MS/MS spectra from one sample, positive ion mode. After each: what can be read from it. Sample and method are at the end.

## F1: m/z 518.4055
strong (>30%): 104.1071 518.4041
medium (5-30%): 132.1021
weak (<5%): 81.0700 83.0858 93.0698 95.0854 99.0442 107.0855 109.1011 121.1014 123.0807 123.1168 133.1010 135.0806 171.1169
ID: [M+H]+ of C28H55NO7; a weak lead is LDGCC 18:0, CCCCCCCCCCCCCCCCCC(=O)OCC(O)COC(OCC[N+](C)(C)C)C(=O)[O-] or something close to it. Eluted at 10.4 min.
Peaks: 81.0700 C6H9+; 93.0698 C7H9+; 95.0854 C7H11+; 104.1071 C5H14NO+; 107.0855 C8H11+; 109.1011 C8H13+; 123.1168 C9H15+; 132.1021 C6H14NO2+; 518.4041 precursor

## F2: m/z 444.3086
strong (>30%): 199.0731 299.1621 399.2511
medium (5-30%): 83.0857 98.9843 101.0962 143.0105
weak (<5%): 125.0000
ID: Ion C20H47NO7P+, likely [M+NH4]+ of C20H43O7P; structure open. Eluted at 10.3 min.
Chance of each structure for C20H43O7P [M+NH4]+: CCCCCCOCCOP(=O)(OCCOCCCC)OCCOCCCC (in silico) 0.10; something else 0.90
Peaks: 83.0857 C6H11+; 98.9843 H4O4P+; 101.0962 C6H13O+; 143.0105 C2H8O5P+; 199.0731 C6H16O5P+; 299.1621 C12H28O6P+ loss of C8H19NO; 399.2511 C18H40O7P+ loss of C2H7N

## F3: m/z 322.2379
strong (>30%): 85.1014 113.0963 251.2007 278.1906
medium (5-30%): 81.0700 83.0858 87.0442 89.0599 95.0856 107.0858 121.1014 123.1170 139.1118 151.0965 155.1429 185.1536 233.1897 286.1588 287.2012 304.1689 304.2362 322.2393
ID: Ion C19H32NO3+, likely [M+NH4]+ of C19H28O3; structure open. Eluted at 10.3 min.
Peaks: 81.0700 C6H9+; 83.0858 C6H11+; 85.1014 C6H13+; 87.0442 C4H7O2+; 95.0856 C7H11+; 107.0858 C8H11+; 113.0963 C7H13O+; 121.1014 C9H13+; 123.1170 C9H15+ loss of C10H17NO3; 139.1118 C9H15O+ loss of C10H17NO2; 155.1429 C10H19O+ loss of C9H13NO2; 185.1536 C11H21O2+ loss of C8H11NO; 233.1897 C16H25O+ loss of C3H7NO2; 251.2007 C16H27O2+ loss of C3H5NO; 287.2012 C19H27O2+ loss of H2O + NH3; 322.2393 precursor

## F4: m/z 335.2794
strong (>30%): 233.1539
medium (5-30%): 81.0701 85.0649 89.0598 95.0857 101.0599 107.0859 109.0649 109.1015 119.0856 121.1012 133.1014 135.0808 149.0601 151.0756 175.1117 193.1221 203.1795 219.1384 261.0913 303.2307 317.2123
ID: Ion formula C18H39O5+; adduct and structure open. This scan alone may not settle the call. Some main peaks are unassigned, so the spectrum may be mixed. Eluted at 10.3 min.

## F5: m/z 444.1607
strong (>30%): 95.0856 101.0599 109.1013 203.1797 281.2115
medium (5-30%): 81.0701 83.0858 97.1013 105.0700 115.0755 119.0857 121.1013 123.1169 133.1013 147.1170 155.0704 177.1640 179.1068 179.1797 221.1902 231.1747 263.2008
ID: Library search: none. Formula candidates: C14H32NNaO11P+ (score 0.08, explains 100%). Fragments with one fitting formula: 155.0704 C8H11O3+, 147.1170 C11H15+, 133.1013 C10H13+, 123.1169 C9H15+, 121.1013 C9H13+, 119.0857 C9H11+, 115.0755 C6H11O2+, 109.1013 C8H13+, 105.0700 C8H9+, 101.0599 C5H9O2+, 97.1013 C7H13+, 95.0856 C7H11+, 83.0858 C6H11+, 81.0701 C6H9+. Eluted at 10.5 min.

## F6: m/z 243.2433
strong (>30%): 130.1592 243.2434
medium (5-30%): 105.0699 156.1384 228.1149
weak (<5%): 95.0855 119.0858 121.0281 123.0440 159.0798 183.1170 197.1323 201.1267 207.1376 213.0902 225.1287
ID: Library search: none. Formula candidates: C14H31N2O+ (score 0.28, explains 44%). Fragments with one fitting formula: 156.1384 C9H18NO+, 130.1592 C8H20N+. Eluted at 10.2 min.

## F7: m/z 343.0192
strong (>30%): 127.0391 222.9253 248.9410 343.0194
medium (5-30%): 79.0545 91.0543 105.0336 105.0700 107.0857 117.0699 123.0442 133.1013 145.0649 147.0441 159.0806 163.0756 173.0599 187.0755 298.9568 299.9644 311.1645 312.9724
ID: Likely calcium adduct ion: CaC9H14NO9Na+. Eluted at 10.2 min.

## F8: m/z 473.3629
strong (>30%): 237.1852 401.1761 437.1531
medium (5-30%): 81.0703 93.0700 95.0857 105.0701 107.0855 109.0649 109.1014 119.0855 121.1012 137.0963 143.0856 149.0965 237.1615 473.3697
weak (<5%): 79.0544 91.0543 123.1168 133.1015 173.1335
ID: Ion formula C30H49O4+; adduct and structure open. Some main peaks are unassigned, so the spectrum may be mixed. Eluted at 10.4 min.

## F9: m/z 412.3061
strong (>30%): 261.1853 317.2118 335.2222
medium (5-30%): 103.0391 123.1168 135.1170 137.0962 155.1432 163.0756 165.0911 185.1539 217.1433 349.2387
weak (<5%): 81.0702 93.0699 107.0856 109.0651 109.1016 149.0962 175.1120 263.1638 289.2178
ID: Ion C23H42NO5+, likely [M+NH4]+ of C23H38O5; structure open. Eluted at 10.3 min.
Peaks: 93.0699 C7H9+; 103.0391 C4H7O3+; 109.0651 C7H9O+; 123.1168 C9H15+; 135.1170 C10H15+; 137.0962 C9H13O+; 149.0962 C10H13O+; 155.1432 C10H19O+; 163.0756 C10H11O2+; 165.0911 C10H13O2+; 175.1120 C12H15O+; 185.1539 C11H21O2+; 217.1433 C11H21O4+ loss of C12H21NO; 317.2118 C20H29O3+ loss of C3H13NO2; 335.2222 C20H31O4+ loss of C3H11NO; 349.2387 C21H33O4+ loss of C2H9NO

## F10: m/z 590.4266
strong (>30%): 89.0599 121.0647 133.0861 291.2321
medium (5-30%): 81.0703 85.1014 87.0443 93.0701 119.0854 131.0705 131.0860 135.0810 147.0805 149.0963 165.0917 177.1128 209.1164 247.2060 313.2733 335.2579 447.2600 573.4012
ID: [M+NH4]+ of C31H56O9; a weak lead is CCCCCCCCCc1ccc(OCCOCCOCCOCCOCCOCCOCCOCCO)cc1 or something close to it. Class: Phenol ethers. Eluted at 10.6 min.
Chance of each structure for C31H56O9 [M+NH4]+: CCCCCCCCCc1ccc(OCCOCCOCCOCCOCCOCCOCCOCCO)cc1 0.30; CCCCCCC(C)(C)c1ccc(OCCOCCOCCOCCOCCOCCOCCOCCO)cc1 0.20; something else 0.50
Peaks: 81.0703 C6H9+; 85.1014 C6H13+; 87.0443 C4H7O2+; 93.0701 C7H9+; 119.0854 C9H11+; 121.0647 C8H9O+; 131.0705 C6H11O3+; 131.0860 C10H11+; 135.0810 C9H11O+; 147.0805 C10H11O+; 149.0963 C10H13O+; 165.0917 C10H13O2+; 247.2060 C17H27O+; 291.2321 C19H31O2+; 313.2733 C19H37O3+; 447.2600 C22H39O9+ loss of C9H21N; 573.4012 C31H57O9+ loss of NH3

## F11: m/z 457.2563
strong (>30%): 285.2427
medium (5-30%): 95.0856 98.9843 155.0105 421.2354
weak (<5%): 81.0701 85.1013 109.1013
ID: Likely the lipid LPG 14:0 (C20H41O9P, [M+H]+). Eluted at 10.2 min.
Peaks: 81.0701 C6H9+; 85.1013 C6H13+; 95.0856 C7H11+; 98.9843 H4O4P+; 109.1013 C8H13+; 155.0105 C3H8O5P+; 285.2427 C17H33O3+ loss of C3H9O6P; 421.2354 C20H38O7P+ loss of 2 H2O

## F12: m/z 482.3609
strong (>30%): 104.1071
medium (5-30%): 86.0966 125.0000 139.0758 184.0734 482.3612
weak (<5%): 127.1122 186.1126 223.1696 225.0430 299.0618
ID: Likely the lipid LPC O-16:0 (C24H52NO6P, [M+H]+). Eluted at 10.2 min.
Peaks: 86.0966 C5H12N+; 104.1071 C5H14NO+; 125.0000 C2H6O4P+; 127.1122 C8H15O+; 139.0758 C8H11O2+; 184.0734 C5H15NO4P+; 482.3612 precursor

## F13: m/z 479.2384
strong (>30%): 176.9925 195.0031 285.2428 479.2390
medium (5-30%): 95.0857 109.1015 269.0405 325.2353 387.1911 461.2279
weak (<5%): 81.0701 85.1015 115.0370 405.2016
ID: Likely the lipid LPG 14:0 (C20H41O9P, [M+Na]+). Eluted at 10.3 min.
Peaks: 81.0701 C6H9+; 85.1015 C6H13+; 95.0857 C7H11+; 109.1015 C8H13+; 176.9925 C3H7NaO5P+; 195.0031 C3H9NaO6P+; 269.0405 C6H15NaO8P+; 285.2428 C17H33O3+ loss of C3H8NaO6P; 325.2353 C17H34NaO4+ loss of C3H7O5P; 387.1911 C17H33NaO6P+ loss of C3H8O3; 405.2016 C17H35NaO7P+ loss of C3H6O2; 461.2279 C20H39NaO8P+ loss of H2O; 479.2390 precursor

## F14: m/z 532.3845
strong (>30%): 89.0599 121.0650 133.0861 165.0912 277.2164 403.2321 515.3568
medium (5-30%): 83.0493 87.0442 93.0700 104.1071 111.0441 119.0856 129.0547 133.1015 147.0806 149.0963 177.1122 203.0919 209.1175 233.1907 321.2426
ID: Ion formula C28H54NO8+; adduct and structure open. Class: Benzene and substituted derivatives. This scan alone may not settle the call. Eluted at 10.3 min.
Peaks: 83.0493 C5H7O+; 87.0442 C4H7O2+; 93.0700 C7H9+; 111.0441 C6H7O2+; 119.0856 C9H11+; 121.0650 C8H9O+; 129.0547 C6H9O3+; 133.1015 C10H13+; 147.0806 C10H11O+; 149.0963 C10H13O+; 165.0912 C10H13O2+; 203.0919 C9H15O5+; 209.1175 C12H17O3+; 233.1907 C16H25O+; 277.2164 C18H29O2+; 403.2321 C20H35O8+ loss of C8H19N

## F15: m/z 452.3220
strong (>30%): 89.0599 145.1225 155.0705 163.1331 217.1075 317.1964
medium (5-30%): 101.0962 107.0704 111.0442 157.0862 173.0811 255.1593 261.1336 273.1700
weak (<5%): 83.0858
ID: Likely Bis[2-(2-butoxyethoxy)ethyl] hexandioate, CCCCOCCOCCOC(=O)CCCCC(=O)OCCOCCOCCCC (C22H42O8, [M+NH4]+). Eluted at 10.3 min.
Chance of each structure for C22H42O8 [M+NH4]+: Bis[2-(2-butoxyethoxy)ethyl] hexandioate, CCCCOCCOCCOC(=O)CCCCC(=O)OCCOCCOCCCC 0.71; bis[2-(2-butoxyethoxy)ethyl] 2-propylpropanedioate, CCCCOCCOCCOC(=O)C(CCC)C(=O)OCCOCCOCCCC 0.03; something else 0.26
Peaks: 89.0599 C4H9O2+; 101.0962 C6H13O+ (*CCOCCCC); 107.0704 C4H11O3+; 111.0442 C6H7O2+; 145.1225 C8H17O2+ (*CCOCCOCCCC); 155.0705 C8H11O3+; 157.0862 C8H13O3+; 163.1331 C8H19O3+ (*OCCOCCOCCCC); 173.0811 C8H13O4+; 217.1075 C10H17O5+

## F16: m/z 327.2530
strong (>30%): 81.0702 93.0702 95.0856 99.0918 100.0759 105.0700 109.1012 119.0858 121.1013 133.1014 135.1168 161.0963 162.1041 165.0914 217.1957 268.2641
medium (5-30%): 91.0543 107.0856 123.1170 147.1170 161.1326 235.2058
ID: A weak lead: MG 16:2, C19H34O4, [M+H]+. Eluted at 10.4 min.
Peaks: 81.0702 C6H9+; 91.0543 C7H7+; 93.0702 C7H9+; 95.0856 C7H11+; 105.0700 C8H9+; 107.0856 C8H11+; 109.1012 C8H13+; 119.0858 C9H11+; 121.1013 C9H13+; 123.1170 C9H15+; 133.1014 C10H13+ loss of C9H22O4; 135.1168 C10H15+ loss of C9H20O4; 147.1170 C11H15+ loss of C8H20O4; 161.0963 C11H13O+ loss of C8H22O3; 161.1326 C12H17+ loss of C7H18O4; 162.1041 C11H14O+•; 165.0914 C10H13O2+ loss of C9H22O2; 217.1957 C16H25+ loss of C3H10O4; 235.2058 C16H27O+ loss of C3H8O3

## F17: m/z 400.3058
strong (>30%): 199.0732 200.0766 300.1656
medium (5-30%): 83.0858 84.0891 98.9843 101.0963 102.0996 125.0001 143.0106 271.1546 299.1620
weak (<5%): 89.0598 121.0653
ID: Ion C22H42NO5+, likely [M+NH4]+ of C22H38O5; structure open. Some main peaks are unassigned, so the spectrum may be mixed. Eluted at 10.4 min.

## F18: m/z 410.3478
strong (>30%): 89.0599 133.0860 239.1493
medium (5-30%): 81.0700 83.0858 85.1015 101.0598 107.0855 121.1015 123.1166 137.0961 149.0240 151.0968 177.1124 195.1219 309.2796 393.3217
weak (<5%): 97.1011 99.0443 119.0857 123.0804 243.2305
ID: [M+NH4]+ of C21H44O6; a weak lead is 2-[2-[2-[2-(2-undecoxyethoxy)ethoxy]ethoxy]ethoxy]ethanol, CCCCCCCCCCCOCCOCCOCCOCCOCCO or something close to it. Class: Organooxygen compounds. Eluted at 10.5 min.
Chance of each structure for C21H44O6 [M+NH4]+: 2-[2-[2-[2-(2-undecoxyethoxy)ethoxy]ethoxy]ethoxy]ethanol, CCCCCCCCCCCOCCOCCOCCOCCOCCO 0.64; CC(C)CCCCCCCCOCCOCCOCCOCCOCCO 0.05; something else 0.31
Peaks: 81.0700 C6H9+; 83.0858 C6H11+; 85.1015 C6H13+; 97.1011 C7H13+; 99.0443 C5H7O2+; 101.0598 C5H9O2+; 107.0855 C8H11+; 119.0857 C9H11+; 121.1015 C9H13+; 123.0804 C8H11O+; 123.1166 C9H15+; 137.0961 C9H13O+; 151.0968 C6H15O4+; 239.1493 C10H23O6+ loss of C11H25N; 309.2796 C20H37O2+ loss of CH11NO4; 393.3217 C21H45O6+ loss of NH3

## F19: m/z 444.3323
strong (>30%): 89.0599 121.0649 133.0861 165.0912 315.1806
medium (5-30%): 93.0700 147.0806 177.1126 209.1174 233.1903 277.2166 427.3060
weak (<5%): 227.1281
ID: Likely CC(C)(C)CC(C)(C)c1ccc(OCCOCCOCCOCCOCCO)cc1 (C24H42O6, [M+NH4]+). Class: Benzene and substituted derivatives. Eluted at 10.3 min.
Chance of each structure for C24H42O6 [M+NH4]+: CC(C)(C)CC(C)(C)c1ccc(OCCOCCOCCOCCOCCO)cc1 0.76; something else 0.24
Peaks: 93.0700 C7H9+; 121.0649 C8H9O+; 147.0806 C10H11O+; 165.0912 C10H13O2+; 209.1174 C12H17O3+; 227.1281 C12H19O4+; 233.1903 C16H25O+ (*CCOc1ccc(C(C)(C)CC(C)(C)C)cc1); 315.1806 C16H27O6+ (*c1ccc(OCCOCCOCCOCCOCCO)cc1); 427.3060 C24H43O6+ loss of NH3

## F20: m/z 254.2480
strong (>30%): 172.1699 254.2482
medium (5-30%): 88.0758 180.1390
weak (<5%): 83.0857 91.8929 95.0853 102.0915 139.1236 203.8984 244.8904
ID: Likely N-cyclohexyldecanamide, CCCCCCCCCC(=O)NC1CCCCC1 (C16H31NO, [M+H]+). Eluted at 10.6 min.
Chance of each structure for C16H31NO [M+H]+: N-cyclohexyldecanamide, CCCCCCCCCC(=O)NC1CCCCC1 0.76; something else 0.24
Peaks: 83.0857 C6H11+ loss of C10H21NO; 88.0758 C4H10NO+ loss of C12H22; 102.0915 C5H12NO+ loss of C11H20; 172.1699 C10H22NO+ loss of C6H10; 254.2482 precursor

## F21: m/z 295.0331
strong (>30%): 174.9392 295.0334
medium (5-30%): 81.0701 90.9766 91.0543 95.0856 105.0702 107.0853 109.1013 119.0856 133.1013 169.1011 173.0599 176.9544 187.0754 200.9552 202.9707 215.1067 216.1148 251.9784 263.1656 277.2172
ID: Best ion formula, uncertain: C14H16BrO2+. Eluted at 10.2 min.
Peaks: 81.0701 C6H9+; 91.0543 C7H7+; 95.0856 C7H11+ loss of C7H5BrO2; 105.0702 C8H9+ loss of C6H7BrO2; 107.0853 C8H11+ loss of C6H5BrO2; 109.1013 C8H13+ loss of C6H3BrO2; 119.0856 C9H11+ loss of C5H5BrO2; 133.1013 C10H13+ loss of C4H3BrO2; 169.1011 C13H13+ loss of CH3BrO2; 173.0599 C11H9O2+ loss of C3H7Br; 174.9392 C5H4BrO2+ loss of C9H12; 176.9544 C5H6BrO2+ loss of C9H10; 187.0754 C12H11O2+ loss of C2H5Br; 200.9552 C7H6BrO2+ loss of C7H10; 202.9707 C7H8BrO2+ loss of C7H8; 215.1067 C14H15O2+ loss of HBr; 216.1148 C14H16O2+•; 251.9784 C11H9BrO2+•; 295.0334 precursor

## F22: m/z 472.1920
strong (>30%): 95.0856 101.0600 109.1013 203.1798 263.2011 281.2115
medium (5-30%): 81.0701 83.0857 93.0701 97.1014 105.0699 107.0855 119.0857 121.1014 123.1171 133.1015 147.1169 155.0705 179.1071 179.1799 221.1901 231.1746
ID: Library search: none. Formula candidates: C22H35NO6PS+ (score 0.14, explains 100%). Fragments with one fitting formula: 155.0705 C8H11O3+, 147.1169 C11H15+, 133.1015 C10H13+, 123.1171 C9H15+, 121.1014 C9H13+, 119.0857 C9H11+, 109.1013 C8H13+, 107.0855 C8H11+, 105.0699 C8H9+, 101.0600 C5H9O2+, 97.1014 C7H13+, 95.0856 C7H11+, 93.0701 C7H9+, 83.0857 C6H11+, 81.0701 C6H9+. Eluted at 10.5 min.

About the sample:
Source given for the study: Ocean Environmental Samples
Mass spectrometer: Q Exactive
Method: Q Exactive LC-MS
Dataset: 220420 PlumesBlooms EnvMetabOrbi
